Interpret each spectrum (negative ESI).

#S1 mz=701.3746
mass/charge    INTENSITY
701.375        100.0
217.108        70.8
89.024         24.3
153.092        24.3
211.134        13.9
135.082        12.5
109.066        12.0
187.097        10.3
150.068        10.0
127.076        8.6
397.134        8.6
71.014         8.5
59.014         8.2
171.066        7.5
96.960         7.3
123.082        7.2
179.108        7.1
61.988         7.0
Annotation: Likely formula C35H58O14 ([M-H]-, ion C35H57O14-). (p = 0.77). CE 27.5.
Peak formulas, by exact mass: 59.014: C2H3O2-; 71.014: C3H3O2-; 89.024: C3H5O3-; 109.066: C7H9O-; 123.082: C8H11O-; 127.076: C7H11O2-; 135.082: C9H11O-; 150.068: C9H10O2-•; 153.092: C9H13O2-; 171.066: C8H11O4-; 179.108: C11H15O2-; 187.097: C9H15O4-; 211.134: C12H19O3-; 217.108: C10H17O5-; 701.375: C35H57O14- precursor

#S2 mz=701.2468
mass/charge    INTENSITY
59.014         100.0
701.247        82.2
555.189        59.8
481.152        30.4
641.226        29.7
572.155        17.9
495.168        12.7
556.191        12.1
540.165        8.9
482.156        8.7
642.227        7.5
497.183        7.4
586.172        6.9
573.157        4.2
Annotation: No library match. Candidate ion formulas, none certain: C33H38FN4O12- 0.88. If right, neutral C33H39FN4O12, [M-H]-. If C33H38FN4O12-: peaks explained: 572.155 C26H26N3O12-, 59.014 C2H3O2-. Mass differences fit C6H10O4 to 555.189. CE 27.5.

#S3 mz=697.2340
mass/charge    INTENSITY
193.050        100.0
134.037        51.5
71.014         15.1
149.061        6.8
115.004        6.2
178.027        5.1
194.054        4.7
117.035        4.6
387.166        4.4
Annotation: Likely formula C32H42O17 ([M-H]-, ion C32H41O17-). (p = 0.79). CE 27.5.
Peak formulas, by exact mass: 71.014: C3H3O2-; 115.004: C4H3O4-; 117.035: C8H5O-; 134.037: C8H6O2-•; 149.061: C9H9O2-; 193.050: C10H9O4-; 387.166: C18H27O9-

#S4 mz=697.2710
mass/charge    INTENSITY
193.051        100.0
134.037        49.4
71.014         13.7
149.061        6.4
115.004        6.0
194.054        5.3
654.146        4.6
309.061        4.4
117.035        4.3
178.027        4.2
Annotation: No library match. Formula: undetermined. Small ions: 115.004 C4H3O4-, 71.014 C3H3O2-. CE 27.5.

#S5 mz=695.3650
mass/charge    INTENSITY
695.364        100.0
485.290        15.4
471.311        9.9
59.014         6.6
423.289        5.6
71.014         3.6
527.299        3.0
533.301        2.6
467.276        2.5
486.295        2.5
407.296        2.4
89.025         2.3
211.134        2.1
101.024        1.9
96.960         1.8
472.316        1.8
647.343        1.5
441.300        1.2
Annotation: The ion is C36H55O13-. CE 27.5.

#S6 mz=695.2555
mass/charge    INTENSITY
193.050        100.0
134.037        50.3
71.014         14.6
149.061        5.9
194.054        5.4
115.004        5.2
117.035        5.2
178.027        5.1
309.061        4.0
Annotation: Ion formula probably C33H43O16-. (p = 0.78). CE 27.5.
Peak formulas, by exact mass: 71.014: C3H3O2-; 115.004: C4H3O4-; 117.035: C8H5O-; 134.037: C8H6O2-•; 149.061: C9H9O2-; 193.050: C10H9O4-

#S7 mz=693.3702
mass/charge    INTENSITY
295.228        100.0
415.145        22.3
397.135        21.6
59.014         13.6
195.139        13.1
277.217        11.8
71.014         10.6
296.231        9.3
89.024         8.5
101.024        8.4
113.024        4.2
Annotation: Ion formula probably C33H57O15-. CE 27.5.

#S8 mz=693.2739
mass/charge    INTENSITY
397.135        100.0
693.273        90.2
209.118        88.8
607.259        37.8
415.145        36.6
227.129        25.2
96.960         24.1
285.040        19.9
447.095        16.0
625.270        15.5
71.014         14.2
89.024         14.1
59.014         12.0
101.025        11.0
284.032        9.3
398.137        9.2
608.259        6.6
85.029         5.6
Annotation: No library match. Formula: undetermined. Small ions: 101.025 C4H5O3-, 89.024 C3H5O3-, 85.029 C4H5O2-, 71.014 C3H3O2-, 59.014 C2H3O2-. CE 27.5.

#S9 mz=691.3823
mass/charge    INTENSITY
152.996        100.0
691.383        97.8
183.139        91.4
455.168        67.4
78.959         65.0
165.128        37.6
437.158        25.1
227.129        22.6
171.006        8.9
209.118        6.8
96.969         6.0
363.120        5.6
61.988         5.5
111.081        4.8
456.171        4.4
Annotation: Ion formula probably C34H60O12P-. CE 27.5.
Peak formulas, by exact mass: 78.959: O3P-; 96.969: H2O4P-; 111.081: C7H11O-; 152.996: C3H6O5P-; 165.128: C11H17O-; 171.006: C3H8O6P-; 183.139: C11H19O2-; 209.118: C12H17O3-; 227.129: C12H19O4-; 691.383: C34H60O12P- precursor

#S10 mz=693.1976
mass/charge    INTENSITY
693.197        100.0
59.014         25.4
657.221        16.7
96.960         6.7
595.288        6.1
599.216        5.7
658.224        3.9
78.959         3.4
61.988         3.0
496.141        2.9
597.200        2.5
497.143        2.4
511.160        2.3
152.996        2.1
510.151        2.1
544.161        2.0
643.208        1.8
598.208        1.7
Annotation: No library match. Formula: undetermined. Mass differences fit HCl to 657.221. Small ions: 59.014 C2H3O2-. CE 27.5.

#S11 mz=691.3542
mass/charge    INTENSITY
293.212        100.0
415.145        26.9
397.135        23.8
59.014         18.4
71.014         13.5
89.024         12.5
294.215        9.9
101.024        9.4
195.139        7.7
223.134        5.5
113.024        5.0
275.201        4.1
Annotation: Ion formula probably C33H55O15-. CE 27.5.

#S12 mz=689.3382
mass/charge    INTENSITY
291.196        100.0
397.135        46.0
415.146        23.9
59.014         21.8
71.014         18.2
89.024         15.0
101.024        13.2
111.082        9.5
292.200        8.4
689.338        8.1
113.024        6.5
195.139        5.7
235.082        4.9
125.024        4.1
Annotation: The ion is C33H53O15-. CE 27.5.

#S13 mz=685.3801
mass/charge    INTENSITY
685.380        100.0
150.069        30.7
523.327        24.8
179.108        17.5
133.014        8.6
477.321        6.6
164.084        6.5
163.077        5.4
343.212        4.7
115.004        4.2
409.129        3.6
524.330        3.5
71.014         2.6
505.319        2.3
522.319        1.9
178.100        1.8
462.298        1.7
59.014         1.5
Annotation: Ion formula probably C35H57O13-. (p = 0.81). CE 27.5.
Peak formulas, by exact mass: 59.014: C2H3O2-; 71.014: C3H3O2-; 115.004: C4H3O4-; 133.014: C4H5O5-; 150.069: C9H10O2-•; 163.077: C10H11O2-; 164.084: C10H12O2-•; 179.108: C11H15O2-; 505.319: C29H45O7-; 685.380: C35H57O13- precursor

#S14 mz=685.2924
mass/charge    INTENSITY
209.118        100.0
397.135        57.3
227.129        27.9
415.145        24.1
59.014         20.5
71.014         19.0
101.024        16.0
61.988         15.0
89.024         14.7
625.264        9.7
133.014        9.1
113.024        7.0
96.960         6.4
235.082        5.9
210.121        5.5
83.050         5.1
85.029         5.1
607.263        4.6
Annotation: Ion formula probably C29H49O18-. (p = 0.78). CE 27.5.
Peak formulas, by exact mass: 59.014: C2H3O2-; 71.014: C3H3O2-; 83.050: C5H7O-; 85.029: C4H5O2-; 89.024: C3H5O3-; 101.024: C4H5O3-; 113.024: C5H5O3-; 133.014: C4H5O5-; 209.118: C12H17O3-; 227.129: C12H19O4-; 397.135: C15H25O12-; 607.263: C27H43O15-

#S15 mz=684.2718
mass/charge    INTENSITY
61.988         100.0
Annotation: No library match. Candidate ion formulas, none certain: C41H38N3O7- 0.22. CE 27.5.

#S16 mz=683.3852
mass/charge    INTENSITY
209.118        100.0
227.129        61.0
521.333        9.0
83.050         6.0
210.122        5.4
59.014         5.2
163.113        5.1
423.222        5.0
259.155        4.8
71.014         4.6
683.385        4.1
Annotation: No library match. Formula: undetermined. Small ions: 83.050 C5H7O-, 59.014 C2H3O2-. CE 27.5.

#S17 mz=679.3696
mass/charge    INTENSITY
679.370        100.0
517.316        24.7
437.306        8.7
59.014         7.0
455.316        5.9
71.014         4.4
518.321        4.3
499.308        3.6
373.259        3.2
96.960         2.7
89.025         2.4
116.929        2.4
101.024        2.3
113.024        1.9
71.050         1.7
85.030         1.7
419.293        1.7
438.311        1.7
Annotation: The ion is C36H55O12-. CE 27.5.

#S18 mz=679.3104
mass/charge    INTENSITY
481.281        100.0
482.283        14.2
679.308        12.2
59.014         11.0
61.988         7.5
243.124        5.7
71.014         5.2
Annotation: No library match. Formula: undetermined. Small ions: 71.014 C3H3O2-, 59.014 C2H3O2-. CE 27.5.

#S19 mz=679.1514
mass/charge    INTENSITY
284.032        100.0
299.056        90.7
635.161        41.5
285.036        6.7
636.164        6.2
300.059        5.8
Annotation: Likely formula C30H32O18 ([M-H]-, ion C30H31O18-). CE 27.5.

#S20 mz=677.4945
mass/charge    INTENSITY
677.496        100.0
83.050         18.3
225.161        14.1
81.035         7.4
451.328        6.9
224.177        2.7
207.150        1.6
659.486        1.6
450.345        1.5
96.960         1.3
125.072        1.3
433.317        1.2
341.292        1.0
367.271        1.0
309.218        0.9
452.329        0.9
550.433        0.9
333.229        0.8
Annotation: Ion formula probably C36H65N6O6-. (p = 0.81). CE 27.5.
Peak formulas, by exact mass: 81.035: C5H5O-; 83.050: C5H7O-; 125.072: C6H9N2O-; 207.150: C12H19N2O-; 224.177: C12H22N3O-; 333.229: C17H33O6-; 341.292: C18H37N4O2-; 450.345: C24H44N5O3-; 659.486: C36H63N6O5-; 677.496: C36H65N6O6- precursor

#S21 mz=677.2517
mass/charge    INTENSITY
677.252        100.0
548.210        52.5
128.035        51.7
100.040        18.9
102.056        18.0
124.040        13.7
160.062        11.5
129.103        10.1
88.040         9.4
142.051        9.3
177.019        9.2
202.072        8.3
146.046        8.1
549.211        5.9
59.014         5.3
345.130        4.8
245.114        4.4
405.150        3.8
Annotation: Ion formula probably C27H41N4O16-. (p = 0.88). CE 27.5.
Peak formulas, by exact mass: 59.014: C2H3O2-; 88.040: C3H6NO2-; 100.040: C4H6NO2-; 102.056: C4H8NO2-; 124.040: C6H6NO2-; 128.035: C5H6NO3-; 129.103: C6H13N2O-; 142.051: C6H8NO3-; 146.046: C5H8NO4-; 160.062: C6H10NO4-; 177.019: C9H5O4-; 202.072: C8H12NO5-; 548.210: C22H34N3O13-; 677.252: C27H41N4O16- precursor

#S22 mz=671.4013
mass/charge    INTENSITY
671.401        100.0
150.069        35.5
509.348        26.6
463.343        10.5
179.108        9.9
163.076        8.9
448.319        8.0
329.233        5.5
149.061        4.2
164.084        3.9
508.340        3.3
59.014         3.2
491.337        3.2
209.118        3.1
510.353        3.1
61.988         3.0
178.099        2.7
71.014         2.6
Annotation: Likely formula C35H60O12 ([M-H]-, ion C35H59O12-). Class: Prenol lipids. (p = 0.89). CE 27.5.
Peak formulas, by exact mass: 59.014: C2H3O2-; 71.014: C3H3O2-; 149.061: C9H9O2-; 150.069: C9H10O2-•; 163.076: C10H11O2-; 164.084: C10H12O2-•; 179.108: C11H15O2-; 329.233: C18H33O5-; 509.348: C29H49O7-; 671.401: C35H59O12- precursor

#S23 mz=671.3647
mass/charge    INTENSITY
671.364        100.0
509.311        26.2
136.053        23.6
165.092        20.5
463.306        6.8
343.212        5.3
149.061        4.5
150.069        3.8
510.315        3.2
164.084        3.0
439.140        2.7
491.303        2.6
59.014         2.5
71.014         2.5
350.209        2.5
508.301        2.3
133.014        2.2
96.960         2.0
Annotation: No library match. Formula: undetermined. Small ions: 71.014 C3H3O2-, 59.014 C2H3O2-. CE 27.5.

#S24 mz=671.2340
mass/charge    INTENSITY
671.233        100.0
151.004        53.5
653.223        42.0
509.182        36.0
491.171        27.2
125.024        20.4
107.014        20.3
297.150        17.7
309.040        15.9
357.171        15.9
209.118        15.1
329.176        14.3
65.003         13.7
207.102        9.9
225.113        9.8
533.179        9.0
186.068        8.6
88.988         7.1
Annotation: Ion formula probably C34H39O14-. (p = 0.88). CE 27.5.
Peak formulas, by exact mass: 65.003: C4HO-; 88.988: C2HO4-; 125.024: C6H5O3-; 186.068: C12H10O2-•; 207.102: C12H15O3-; 209.118: C12H17O3-; 357.171: C21H25O5-; 509.182: C28H29O9-; 671.233: C34H39O14- precursor

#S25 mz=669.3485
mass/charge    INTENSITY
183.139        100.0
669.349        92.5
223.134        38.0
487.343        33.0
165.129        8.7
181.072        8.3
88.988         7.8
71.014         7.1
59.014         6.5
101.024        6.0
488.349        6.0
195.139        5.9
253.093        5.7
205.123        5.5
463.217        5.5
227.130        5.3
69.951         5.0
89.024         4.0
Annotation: Likely formula C34H54O13 ([M-H]-, ion C34H53O13-). (p = 0.85). CE 27.5.
Peak formulas, by exact mass: 59.014: C2H3O2-; 71.014: C3H3O2-; 88.988: C2HO4-; 89.024: C3H5O3-; 101.024: C4H5O3-; 165.129: C11H17O-; 181.072: C6H13O6-; 183.139: C11H19O2-; 195.139: C12H19O2-; 223.134: C13H19O3-; 227.130: C12H19O4-; 253.093: C9H17O8-; 487.343: C30H47O5-; 669.349: C34H53O13- precursor

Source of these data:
Source given for the study: Boehmeria nivea
Acquired on: Q Exactive
Data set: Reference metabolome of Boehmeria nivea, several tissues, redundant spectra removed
